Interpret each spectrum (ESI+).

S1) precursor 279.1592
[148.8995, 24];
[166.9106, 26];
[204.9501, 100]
Best ion formula, uncertain: C16H23O4+. Much of the strong signal is not assigned to this ion. RT 11.7 min.

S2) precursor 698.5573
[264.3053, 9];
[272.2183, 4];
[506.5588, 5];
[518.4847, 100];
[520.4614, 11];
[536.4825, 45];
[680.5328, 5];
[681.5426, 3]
C40H76NO8+; most likely C40H75NO8 as [M+H]+. No structure assigned. Likely class: Sphingolipids. This scan alone may not settle the call. RT 13.6 min.
Fragment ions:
536.4825 C37H62NO+
518.4847 C38H62+•

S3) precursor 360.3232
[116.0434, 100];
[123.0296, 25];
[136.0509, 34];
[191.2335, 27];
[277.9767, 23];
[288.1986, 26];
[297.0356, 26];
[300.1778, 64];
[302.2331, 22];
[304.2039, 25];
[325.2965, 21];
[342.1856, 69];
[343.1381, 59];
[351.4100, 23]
Composition C22H43NNaO+; not identified further. Another ion of the same compound would help confirm this. Much of the strong signal is not assigned to this ion. RT 13.8 min.

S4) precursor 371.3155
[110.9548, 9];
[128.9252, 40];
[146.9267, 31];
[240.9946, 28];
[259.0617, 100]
Composition C22H43O4+; not identified further. This scan alone may not settle the call. Much of the strong signal is not assigned to this ion. RT 11.9 min.

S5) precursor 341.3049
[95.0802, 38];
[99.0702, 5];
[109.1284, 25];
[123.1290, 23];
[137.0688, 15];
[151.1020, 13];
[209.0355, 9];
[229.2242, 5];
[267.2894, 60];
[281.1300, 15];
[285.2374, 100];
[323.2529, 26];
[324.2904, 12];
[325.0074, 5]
Composition C21H41O3+; not identified further. This scan alone may not settle the call. Much of the strong signal is not assigned to this ion. RT 11.8 min.

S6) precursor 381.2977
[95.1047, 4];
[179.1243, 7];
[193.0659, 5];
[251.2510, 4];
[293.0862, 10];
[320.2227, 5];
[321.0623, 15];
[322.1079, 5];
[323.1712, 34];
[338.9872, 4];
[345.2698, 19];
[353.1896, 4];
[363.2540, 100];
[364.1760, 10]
Best ion formula, uncertain: C21H42NaO4+. This scan alone may not settle the call. Much of the strong signal is not assigned to this ion. RT 11.7 min.

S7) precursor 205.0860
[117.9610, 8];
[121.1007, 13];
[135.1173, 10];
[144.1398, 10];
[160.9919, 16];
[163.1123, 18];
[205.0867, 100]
Best ion formula, uncertain: C12H13O3+. This scan alone may not settle the call. RT 11.6 min.

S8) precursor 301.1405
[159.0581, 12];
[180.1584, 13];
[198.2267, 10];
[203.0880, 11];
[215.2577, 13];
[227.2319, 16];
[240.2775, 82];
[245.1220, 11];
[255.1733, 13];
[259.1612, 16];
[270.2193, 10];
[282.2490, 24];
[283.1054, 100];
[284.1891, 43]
Composition C16H22NaO4+; not identified further. Another ion of the same compound would help confirm this. Much of the strong signal is not assigned to this ion. RT 11.4 min.

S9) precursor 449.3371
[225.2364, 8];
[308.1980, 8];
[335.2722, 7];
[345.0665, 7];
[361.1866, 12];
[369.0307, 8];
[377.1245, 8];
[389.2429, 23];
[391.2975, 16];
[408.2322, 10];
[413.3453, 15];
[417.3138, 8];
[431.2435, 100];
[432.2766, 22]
Best ion formula, uncertain: C26H45N2O4+. This scan alone may not settle the call. Much of the strong signal is not assigned to this ion. RT 11.4 min.

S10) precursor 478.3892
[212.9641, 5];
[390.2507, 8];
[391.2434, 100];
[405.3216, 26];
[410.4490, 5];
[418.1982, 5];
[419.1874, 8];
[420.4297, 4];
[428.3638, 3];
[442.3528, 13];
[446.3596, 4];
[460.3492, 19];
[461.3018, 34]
Composition C29H52NO4+; not identified further. This scan alone may not settle the call. Much of the strong signal is not assigned to this ion. RT 11.8 min.

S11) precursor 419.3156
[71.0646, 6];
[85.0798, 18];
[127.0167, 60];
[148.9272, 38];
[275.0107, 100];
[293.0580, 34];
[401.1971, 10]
Composition C26H43O4+; not identified further. This scan alone may not settle the call. Much of the strong signal is not assigned to this ion. RT 13.9 min.

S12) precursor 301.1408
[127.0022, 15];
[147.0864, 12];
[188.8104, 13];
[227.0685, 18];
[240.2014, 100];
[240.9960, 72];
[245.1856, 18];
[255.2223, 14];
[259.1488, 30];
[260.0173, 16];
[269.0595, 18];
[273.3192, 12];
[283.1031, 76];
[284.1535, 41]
Composition C16H22NaO4+; not identified further. Another ion of the same compound would help confirm this. Much of the strong signal is not assigned to this ion. RT 12.8 min.

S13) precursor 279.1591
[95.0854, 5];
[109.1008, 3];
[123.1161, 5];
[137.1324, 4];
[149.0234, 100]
Tentatively Dibutyl phthalate, CCCCOC(=O)c1ccccc1C(=O)OCCCC or a related isomer (C16H22O4, [M+H]+). Likely class: Benzene and substituted derivatives. RT 12.2 min.
Ranked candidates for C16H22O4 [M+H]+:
0.52 Dibutyl phthalate, CCCCOC(=O)c1ccccc1C(=O)OCCCC
0.07 Diisobutyl phthalate, CC(C)COC(=O)c1ccccc1C(=O)OCC(C)C
0.05 MEHP, CCCCC(CC)COC(=O)c1ccccc1C(=O)O
0.36 something else
Fragment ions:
149.0234 C8H5O3+
123.1161 C9H15+
95.0854 C7H11+

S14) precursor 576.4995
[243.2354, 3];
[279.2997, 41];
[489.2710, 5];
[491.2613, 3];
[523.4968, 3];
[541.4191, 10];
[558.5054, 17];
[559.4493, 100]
Best ion formula, uncertain: C36H66NO4+. This scan alone may not settle the call. Much of the strong signal is not assigned to this ion. RT 12.7 min.

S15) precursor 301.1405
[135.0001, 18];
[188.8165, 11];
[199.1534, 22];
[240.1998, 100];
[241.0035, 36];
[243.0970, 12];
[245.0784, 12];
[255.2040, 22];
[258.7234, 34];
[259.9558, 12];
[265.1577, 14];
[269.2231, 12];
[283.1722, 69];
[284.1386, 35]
Composition C16H22NaO4+; not identified further. This scan alone may not settle the call. Much of the strong signal is not assigned to this ion. RT 12.0 min.

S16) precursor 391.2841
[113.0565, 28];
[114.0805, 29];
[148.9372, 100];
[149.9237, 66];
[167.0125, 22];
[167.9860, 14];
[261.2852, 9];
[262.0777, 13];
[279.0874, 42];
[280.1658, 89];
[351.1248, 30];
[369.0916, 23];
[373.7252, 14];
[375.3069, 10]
Best ion formula, uncertain: C24H39O4+. Much of the strong signal is not assigned to this ion. RT 12.5 min.

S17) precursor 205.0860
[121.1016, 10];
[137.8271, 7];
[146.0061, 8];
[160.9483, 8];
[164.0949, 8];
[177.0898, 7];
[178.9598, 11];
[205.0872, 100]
Best ion formula, uncertain: C12H13O3+. This scan alone may not settle the call. RT 12.0 min.

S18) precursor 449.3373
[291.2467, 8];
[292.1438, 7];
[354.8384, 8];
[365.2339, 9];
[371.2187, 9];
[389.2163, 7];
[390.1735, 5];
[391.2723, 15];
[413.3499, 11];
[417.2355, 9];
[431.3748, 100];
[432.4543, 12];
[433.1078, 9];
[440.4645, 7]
Best ion formula, uncertain: C26H45N2O4+. This scan alone may not settle the call. Much of the strong signal is not assigned to this ion. RT 12.5 min.

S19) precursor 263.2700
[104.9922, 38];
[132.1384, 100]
Best ion formula, uncertain: C14H35N2O2+. This scan alone may not settle the call. RT 12.6 min.
Fragment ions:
132.1384 C7H18NO+

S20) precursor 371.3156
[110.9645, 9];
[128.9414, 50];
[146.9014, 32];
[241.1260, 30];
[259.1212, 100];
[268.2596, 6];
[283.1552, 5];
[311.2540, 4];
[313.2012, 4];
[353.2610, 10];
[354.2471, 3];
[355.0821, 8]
Composition C22H43O4+; not identified further. This scan alone may not settle the call. Much of the strong signal is not assigned to this ion. RT 12.9 min.

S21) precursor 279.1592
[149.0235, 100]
C16H23O4+; most likely C16H22O4 as [M+H]+. No structure assigned. Likely class: Benzene and substituted derivatives. RT 13.2 min.
Ranked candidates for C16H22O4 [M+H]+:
0.32 Dibutyl phthalate, CCCCOC(=O)c1ccccc1C(=O)OCCCC
0.05 Octyl hydrogen phthalate, CCCCCCCCOC(=O)c1ccccc1C(=O)O
0.04 Diisobutyl phthalate, CC(C)COC(=O)c1ccccc1C(=O)OCC(C)C
0.59 something else
Fragment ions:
149.0235 C8H5O3+

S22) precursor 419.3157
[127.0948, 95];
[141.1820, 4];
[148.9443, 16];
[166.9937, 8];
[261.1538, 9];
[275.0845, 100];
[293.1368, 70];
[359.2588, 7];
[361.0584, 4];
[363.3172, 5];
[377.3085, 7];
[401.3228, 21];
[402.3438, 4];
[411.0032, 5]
Composition C26H43O4+; not identified further. This scan alone may not settle the call. Much of the strong signal is not assigned to this ion. RT 13.1 min.

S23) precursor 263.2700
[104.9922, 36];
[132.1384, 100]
Best ion formula, uncertain: C14H35N2O2+. This scan alone may not settle the call. RT 13.4 min.
Fragment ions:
132.1384 C7H18NO+

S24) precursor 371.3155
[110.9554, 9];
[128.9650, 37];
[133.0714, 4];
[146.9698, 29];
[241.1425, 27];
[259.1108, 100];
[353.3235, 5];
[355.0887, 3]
Composition C22H43O4+; not identified further. This scan alone may not settle the call. Much of the strong signal is not assigned to this ion. RT 12.4 min.

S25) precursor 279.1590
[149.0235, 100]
Tentatively Dibutyl phthalate, CCCCOC(=O)c1ccccc1C(=O)OCCCC or a related isomer (C16H22O4, [M+H]+). Likely class: Benzene and substituted derivatives. RT 13.6 min.
Ranked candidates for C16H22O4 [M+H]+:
0.52 Dibutyl phthalate, CCCCOC(=O)c1ccccc1C(=O)OCCCC
0.07 Diisobutyl phthalate, CC(C)COC(=O)c1ccccc1C(=O)OCC(C)C
0.05 MEHP, CCCCC(CC)COC(=O)c1ccccc1C(=O)O
0.36 something else
Fragment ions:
149.0235 C8H5O3+

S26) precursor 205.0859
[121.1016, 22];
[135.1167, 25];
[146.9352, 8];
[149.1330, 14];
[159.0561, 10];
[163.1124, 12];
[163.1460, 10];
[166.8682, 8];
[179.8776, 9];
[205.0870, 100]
Composition C12H13O3+; not identified further. This scan alone may not settle the call. RT 13.7 min.

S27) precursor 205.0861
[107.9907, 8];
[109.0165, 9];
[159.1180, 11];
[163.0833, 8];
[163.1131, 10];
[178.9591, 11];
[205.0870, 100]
Best ion formula, uncertain: C12H13O3+. This scan alone may not settle the call. RT 12.7 min.

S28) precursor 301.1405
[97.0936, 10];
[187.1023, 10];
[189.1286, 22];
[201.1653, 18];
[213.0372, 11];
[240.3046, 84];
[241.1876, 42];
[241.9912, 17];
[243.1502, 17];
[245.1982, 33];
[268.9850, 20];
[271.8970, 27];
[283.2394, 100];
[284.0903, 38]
Best ion formula, uncertain: C16H22NaO4+. This scan alone may not settle the call. Much of the strong signal is not assigned to this ion. RT 12.4 min.

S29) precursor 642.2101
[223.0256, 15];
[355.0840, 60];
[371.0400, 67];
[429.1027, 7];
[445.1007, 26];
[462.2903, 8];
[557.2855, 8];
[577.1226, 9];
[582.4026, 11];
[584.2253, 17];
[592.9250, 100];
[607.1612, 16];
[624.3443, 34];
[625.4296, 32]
Reads as siloxane background ion. This scan alone may not settle the call. RT 13.0 min.

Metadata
Instrument: LTQ Velos ETD
Method: LC-MS/MS lipidomics positive mode
Run type: pooled QC
Data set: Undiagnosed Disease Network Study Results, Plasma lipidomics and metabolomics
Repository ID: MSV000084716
